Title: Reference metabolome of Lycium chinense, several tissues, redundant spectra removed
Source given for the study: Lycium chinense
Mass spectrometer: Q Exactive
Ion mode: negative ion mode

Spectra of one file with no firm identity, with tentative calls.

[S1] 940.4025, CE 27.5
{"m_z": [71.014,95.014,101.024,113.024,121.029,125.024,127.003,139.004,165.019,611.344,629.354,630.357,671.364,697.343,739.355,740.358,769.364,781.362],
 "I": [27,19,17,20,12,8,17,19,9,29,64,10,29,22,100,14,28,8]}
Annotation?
Low-mass fragments fit 125.024 C6H5O3-, 121.029 C7H5O2-, 113.024 C5H5O3-, 101.024 C4H5O3-, 95.014 C5H3O2-, 71.014 C3H3O2-.

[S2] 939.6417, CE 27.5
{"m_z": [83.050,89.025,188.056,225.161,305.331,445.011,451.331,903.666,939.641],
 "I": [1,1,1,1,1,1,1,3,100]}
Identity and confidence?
Losses from the precursor: HCl to 903.666. Low-mass fragments fit 89.025 C3H5O3-, 83.050 C5H7O-.

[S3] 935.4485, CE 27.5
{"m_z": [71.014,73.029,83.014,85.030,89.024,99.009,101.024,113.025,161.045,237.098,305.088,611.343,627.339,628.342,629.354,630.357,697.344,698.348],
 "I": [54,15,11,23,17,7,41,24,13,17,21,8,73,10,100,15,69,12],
 "ion": ["C3H3O2-","C3H5O2-","C4H3O2-","C4H5O2-","C3H5O3-","C4H3O3-","C4H5O3-","C5H5O3-","C6H9O5-","C9H17O7-","C12H17O9-","","C32H51O12-","","","","",""]}
What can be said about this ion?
Ion formula probably C44H71O21-.

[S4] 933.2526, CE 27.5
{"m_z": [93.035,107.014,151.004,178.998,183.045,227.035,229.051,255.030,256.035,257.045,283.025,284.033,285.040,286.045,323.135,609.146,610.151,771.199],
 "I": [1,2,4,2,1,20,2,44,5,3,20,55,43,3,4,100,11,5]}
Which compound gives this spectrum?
The ion is C39H49O26-.

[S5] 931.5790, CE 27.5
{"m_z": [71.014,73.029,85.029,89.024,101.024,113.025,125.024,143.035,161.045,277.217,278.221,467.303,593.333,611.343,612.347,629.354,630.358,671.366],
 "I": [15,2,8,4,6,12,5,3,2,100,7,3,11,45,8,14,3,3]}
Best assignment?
Low-mass fragments fit 113.025 C5H5O3-, 101.024 C4H5O3-, 85.029 C4H5O2-, 71.014 C3H3O2-.

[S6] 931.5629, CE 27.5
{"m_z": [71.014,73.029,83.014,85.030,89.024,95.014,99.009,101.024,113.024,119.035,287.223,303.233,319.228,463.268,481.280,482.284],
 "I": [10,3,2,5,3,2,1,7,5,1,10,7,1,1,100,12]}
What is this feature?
Low-mass fragments fit 101.024 C4H5O3-, 85.030 C4H5O2-, 71.014 C3H3O2-.

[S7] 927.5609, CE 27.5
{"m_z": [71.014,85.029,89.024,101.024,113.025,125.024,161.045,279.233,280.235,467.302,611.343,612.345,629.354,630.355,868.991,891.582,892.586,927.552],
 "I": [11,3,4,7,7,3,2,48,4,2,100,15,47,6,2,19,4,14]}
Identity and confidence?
Low-mass fragments fit 113.025 C5H5O3-, 101.024 C4H5O3-, 71.014 C3H3O2-.

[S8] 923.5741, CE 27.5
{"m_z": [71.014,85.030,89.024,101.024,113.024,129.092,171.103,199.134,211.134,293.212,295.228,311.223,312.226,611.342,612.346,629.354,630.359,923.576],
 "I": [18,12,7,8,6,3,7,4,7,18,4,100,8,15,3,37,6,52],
 "ion": ["C3H3O2-","C4H5O2-","C3H5O3-","C4H5O3-","C5H5O3-","","C9H15O3-","C11H19O3-","C12H19O3-","","","C18H31O4-","","","","","","precursor"]}
Annotation?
Ion formula probably C50H83O15-.

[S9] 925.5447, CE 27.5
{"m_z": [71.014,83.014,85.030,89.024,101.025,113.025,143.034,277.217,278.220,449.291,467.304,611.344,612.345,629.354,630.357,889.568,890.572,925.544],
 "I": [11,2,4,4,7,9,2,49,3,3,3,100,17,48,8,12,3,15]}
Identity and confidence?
Losses from the precursor: HCl to 889.568. Low-mass fragments fit 113.025 C5H5O3-, 101.025 C4H5O3-, 71.014 C3H3O2-.

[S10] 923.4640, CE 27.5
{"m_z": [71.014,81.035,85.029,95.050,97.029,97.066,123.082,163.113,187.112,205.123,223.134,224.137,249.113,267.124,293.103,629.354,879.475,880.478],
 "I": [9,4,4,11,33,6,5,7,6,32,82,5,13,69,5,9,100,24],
 "ion": ["C3H3O2-","C5H5O-","C4H5O2-","C6H7O-","C5H5O2-","C6H9O-","C8H11O-","C11H15O-","C13H15O-","C13H17O2-","C13H19O3-","","C14H17O4-","","C15H17O6-","","C46H71O16- loss of CO2",""]}
Best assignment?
Ion formula probably C47H71O18-.

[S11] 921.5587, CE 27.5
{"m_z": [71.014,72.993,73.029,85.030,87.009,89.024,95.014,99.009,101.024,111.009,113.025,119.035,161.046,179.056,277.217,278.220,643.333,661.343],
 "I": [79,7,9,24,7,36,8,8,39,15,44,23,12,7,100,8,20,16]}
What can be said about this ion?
Low-mass fragments fit 113.025 C5H5O3-, 111.009 C5H3O3-, 101.024 C4H5O3-, 99.009 C4H3O3-, 95.014 C5H3O2-, 89.024 C3H5O3-, 87.009 C3H3O3-, 85.030 C4H5O2-, 73.029 C3H5O2-, 72.993 C2HO3-, 71.014 C3H3O2-.

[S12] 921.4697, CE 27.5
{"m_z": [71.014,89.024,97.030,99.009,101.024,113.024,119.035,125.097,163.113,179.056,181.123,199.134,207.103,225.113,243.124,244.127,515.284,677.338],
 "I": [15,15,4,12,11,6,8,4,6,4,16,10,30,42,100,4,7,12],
 "ion": ["C3H3O2-","C3H5O3-","C5H5O2-","C4H3O3-","C4H5O3-","C5H5O3-","C4H7O4-","C8H13O-","C11H15O-","C6H11O6-","C11H17O2-","C11H19O3-","C12H15O3-","C12H17O4-","C12H19O5-","","",""]}
What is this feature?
Ion formula probably C44H73O20-.

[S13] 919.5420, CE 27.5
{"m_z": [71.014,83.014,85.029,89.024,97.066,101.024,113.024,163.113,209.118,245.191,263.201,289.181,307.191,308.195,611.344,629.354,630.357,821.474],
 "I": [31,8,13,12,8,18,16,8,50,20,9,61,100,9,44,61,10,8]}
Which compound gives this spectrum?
Low-mass fragments fit 163.113 C11H15O-, 113.024 C5H5O3-, 101.024 C4H5O3-, 97.066 C6H9O-, 89.024 C3H5O3-, 85.029 C4H5O2-, 83.014 C4H3O2-, 71.014 C3H3O2-.

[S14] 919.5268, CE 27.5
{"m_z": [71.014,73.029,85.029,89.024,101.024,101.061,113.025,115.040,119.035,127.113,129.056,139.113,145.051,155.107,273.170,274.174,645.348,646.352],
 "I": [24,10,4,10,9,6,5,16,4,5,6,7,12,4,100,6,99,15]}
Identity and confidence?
Low-mass fragments fit 139.113 C9H15O-, 129.056 C6H9O3-, 115.040 C5H7O3-, 113.025 C5H5O3-, 101.061 C5H9O2-, 101.024 C4H5O3-, 89.024 C3H5O3-, 73.029 C3H5O2-, 71.014 C3H3O2-.

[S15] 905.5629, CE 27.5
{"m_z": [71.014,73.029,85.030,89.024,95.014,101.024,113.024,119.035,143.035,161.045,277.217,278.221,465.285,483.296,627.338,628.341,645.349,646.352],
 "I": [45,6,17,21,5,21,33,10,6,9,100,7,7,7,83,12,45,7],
 "ion": ["C3H3O2-","C3H5O2-","C4H5O2-","C3H5O3-","C5H3O2-","C4H5O3-","C5H5O3-","C4H7O4-","C6H7O4-","C6H9O5-","","","","","C32H51O12-","","",""]}
Identity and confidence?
Ion formula probably C50H81O14-.

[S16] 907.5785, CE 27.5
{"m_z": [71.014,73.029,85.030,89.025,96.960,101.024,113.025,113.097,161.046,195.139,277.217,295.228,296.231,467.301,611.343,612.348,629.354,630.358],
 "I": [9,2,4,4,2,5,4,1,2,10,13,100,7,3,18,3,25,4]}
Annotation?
Low-mass fragments fit 101.024 C4H5O3-, 71.014 C3H3O2-.

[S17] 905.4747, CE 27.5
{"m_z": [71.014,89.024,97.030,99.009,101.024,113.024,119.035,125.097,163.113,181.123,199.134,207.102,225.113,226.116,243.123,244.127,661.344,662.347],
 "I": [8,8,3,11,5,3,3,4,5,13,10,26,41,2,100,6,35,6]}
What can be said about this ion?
Low-mass fragments fit 101.024 C4H5O3-, 99.009 C4H3O3-, 89.024 C3H5O3-, 71.014 C3H3O2-.

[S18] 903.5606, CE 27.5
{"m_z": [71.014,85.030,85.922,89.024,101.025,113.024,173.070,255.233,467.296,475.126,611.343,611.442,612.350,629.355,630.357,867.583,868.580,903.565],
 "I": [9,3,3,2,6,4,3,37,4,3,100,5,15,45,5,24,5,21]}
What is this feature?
Low-mass fragments fit 101.025 C4H5O3-, 71.014 C3H3O2-.

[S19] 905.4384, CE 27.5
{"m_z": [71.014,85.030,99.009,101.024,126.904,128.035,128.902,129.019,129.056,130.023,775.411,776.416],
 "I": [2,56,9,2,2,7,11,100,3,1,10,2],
 "ion": ["","C4H5O2-","C4H3O3-","","","","","C5H5O4-","","","",""]}
What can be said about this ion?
Ion formula probably C43H69O20-.

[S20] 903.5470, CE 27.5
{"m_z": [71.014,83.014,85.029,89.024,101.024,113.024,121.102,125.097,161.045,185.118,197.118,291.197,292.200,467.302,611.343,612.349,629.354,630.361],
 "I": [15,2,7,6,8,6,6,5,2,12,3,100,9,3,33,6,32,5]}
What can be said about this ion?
Low-mass fragments fit 121.102 C9H13-, 113.024 C5H5O3-, 101.024 C4H5O3-, 89.024 C3H5O3-, 85.029 C4H5O2-, 71.014 C3H3O2-.

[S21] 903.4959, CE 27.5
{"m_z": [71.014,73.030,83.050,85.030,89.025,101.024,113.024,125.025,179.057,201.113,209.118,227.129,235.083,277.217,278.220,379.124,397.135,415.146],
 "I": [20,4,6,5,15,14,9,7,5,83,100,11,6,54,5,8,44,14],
 "ion": ["C3H3O2-","C3H5O2-","C5H7O-","C4H5O2-","C3H5O3-","C4H5O3-","C5H5O3-","C6H5O3-","C6H11O6-","C10H17O4-","C12H17O3-","C12H19O4-","C9H15O7-","C18H29O2-","","","C15H25O12-","C15H27O13-"]}
Annotation?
Ion formula probably C45H75O18-.

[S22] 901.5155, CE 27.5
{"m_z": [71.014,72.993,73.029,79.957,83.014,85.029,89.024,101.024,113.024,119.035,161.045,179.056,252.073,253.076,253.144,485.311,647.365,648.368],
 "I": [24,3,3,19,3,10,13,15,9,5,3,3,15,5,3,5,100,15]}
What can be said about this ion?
Low-mass fragments fit 113.024 C5H5O3-, 101.024 C4H5O3-, 89.024 C3H5O3-, 85.029 C4H5O2-, 71.014 C3H3O2-.

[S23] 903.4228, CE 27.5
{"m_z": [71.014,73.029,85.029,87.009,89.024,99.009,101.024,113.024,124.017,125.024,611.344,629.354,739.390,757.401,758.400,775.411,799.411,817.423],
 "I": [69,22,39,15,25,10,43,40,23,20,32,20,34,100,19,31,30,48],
 "ion": ["C3H3O2-","C3H5O2-","C4H5O2-","C3H3O3-","C3H5O3-","C4H3O3-","C4H5O3-","C5H5O3-","C6H4O3-•","C6H5O3-","C32H51O11-","C32H53O12-","","","","","","C40H65O17- loss of C3H2O3"]}
Annotation?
C43H67O20-; most likely C43H68O20 as [M-H]-. No structure assigned.

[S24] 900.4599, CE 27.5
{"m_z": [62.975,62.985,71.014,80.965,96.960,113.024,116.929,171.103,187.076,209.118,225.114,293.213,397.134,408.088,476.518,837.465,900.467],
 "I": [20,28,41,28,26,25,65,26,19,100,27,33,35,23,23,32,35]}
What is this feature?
Low-mass fragments fit 171.103 C9H15O3-, 71.014 C3H3O2-.

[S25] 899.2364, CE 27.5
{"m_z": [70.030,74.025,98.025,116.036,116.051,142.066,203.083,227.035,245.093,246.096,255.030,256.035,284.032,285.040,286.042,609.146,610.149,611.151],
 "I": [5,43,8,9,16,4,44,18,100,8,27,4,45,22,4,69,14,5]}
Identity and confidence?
Low-mass fragments fit 116.051 C8H6N-, 116.036 C4H6NO3-, 98.025 C4H4NO2-, 74.025 C2H4NO2-.
